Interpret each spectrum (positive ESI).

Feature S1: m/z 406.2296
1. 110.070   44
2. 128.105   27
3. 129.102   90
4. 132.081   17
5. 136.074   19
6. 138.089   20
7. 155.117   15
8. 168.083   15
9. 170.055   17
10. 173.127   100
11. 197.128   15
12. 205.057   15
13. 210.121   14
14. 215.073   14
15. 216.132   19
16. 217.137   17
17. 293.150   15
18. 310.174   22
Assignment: Low-mass fragments fit 132.081 C9H10N+. Retention time: 3.0 min.

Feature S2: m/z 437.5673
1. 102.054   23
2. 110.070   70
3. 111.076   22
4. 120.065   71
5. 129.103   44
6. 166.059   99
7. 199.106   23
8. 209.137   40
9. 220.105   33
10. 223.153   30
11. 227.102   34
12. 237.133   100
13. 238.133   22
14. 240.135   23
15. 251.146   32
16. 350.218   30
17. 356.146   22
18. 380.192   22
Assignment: Low-mass fragments fit 120.065 C4H10NO3+, 102.054 C4H8NO2+. Retention time: 2.9 min.

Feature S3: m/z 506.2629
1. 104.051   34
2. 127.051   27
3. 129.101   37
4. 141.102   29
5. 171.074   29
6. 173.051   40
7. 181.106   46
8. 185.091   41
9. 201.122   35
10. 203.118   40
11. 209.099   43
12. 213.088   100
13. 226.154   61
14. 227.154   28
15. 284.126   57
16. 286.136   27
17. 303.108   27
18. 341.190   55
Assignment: Not annotated. Retention time: 3.1 min.

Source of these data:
Source: Homo sapiens
Instrument: maXis
Study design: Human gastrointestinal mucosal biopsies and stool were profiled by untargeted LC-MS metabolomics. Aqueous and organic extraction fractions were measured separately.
Preparation in this study: 2013 protocol into aqueous and organic fractions; UPLC-QTOF MS on a maXis instrument.
This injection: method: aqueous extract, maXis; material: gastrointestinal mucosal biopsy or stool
Data set: Human dataset
MassIVE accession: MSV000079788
